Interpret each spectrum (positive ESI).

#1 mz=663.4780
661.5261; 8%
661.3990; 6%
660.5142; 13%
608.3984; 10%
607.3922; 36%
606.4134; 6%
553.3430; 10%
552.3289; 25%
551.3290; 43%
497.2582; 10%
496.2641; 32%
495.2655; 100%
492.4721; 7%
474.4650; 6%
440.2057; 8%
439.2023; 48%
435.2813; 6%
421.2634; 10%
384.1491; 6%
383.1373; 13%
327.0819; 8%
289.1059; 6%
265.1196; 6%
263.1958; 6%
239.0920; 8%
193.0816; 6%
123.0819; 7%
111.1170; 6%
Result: Best ion formula, uncertain: C37H68NaO8+. This spectrum alone may not be enough to confirm it. Some main peaks are unassigned, so the spectrum may be mixed. It comes off at 889 s.

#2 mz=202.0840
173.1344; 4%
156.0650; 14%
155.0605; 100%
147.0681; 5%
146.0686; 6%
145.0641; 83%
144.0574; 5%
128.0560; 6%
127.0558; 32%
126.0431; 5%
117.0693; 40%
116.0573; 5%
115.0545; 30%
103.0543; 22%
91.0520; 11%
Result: Ion formula C12H12NO2+; adduct and structure open. Class: Naphthalenes. It comes off at 262 s.
Peak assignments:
- 145.0641: C10H9O+
- 117.0693: C9H9+
- 115.0545: C9H7+
- 103.0543: C8H7+

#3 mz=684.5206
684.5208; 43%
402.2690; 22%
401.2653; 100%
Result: Best ion formula, uncertain: C41H72NaO6+. It comes off at 1019 s.

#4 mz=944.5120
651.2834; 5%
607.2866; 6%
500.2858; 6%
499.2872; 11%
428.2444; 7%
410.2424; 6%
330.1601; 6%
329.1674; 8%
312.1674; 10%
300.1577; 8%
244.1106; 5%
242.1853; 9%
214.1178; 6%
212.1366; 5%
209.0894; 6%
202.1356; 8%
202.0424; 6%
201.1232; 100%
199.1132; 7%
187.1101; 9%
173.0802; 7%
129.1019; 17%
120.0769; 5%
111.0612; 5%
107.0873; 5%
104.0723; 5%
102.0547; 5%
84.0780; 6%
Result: By mass alone: 129.1019 C6H13N2O+, 102.0547 C4H8NO2+. Formula: undetermined. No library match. It comes off at 332 s.

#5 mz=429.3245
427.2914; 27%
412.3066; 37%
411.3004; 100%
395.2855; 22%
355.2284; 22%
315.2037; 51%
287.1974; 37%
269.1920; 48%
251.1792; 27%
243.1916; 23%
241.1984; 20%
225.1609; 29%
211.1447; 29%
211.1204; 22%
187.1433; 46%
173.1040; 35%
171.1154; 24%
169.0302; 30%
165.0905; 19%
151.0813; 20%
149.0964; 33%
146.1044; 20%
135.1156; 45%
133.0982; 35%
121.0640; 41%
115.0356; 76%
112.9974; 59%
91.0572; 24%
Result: Formula: undetermined. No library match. It comes off at 501 s.

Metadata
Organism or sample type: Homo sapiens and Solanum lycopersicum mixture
Acquired on: maXis
Serum percent: 20
Material: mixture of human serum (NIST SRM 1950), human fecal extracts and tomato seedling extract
Extract: 70/30 methanol/water, SPE Oasis HLB
Project: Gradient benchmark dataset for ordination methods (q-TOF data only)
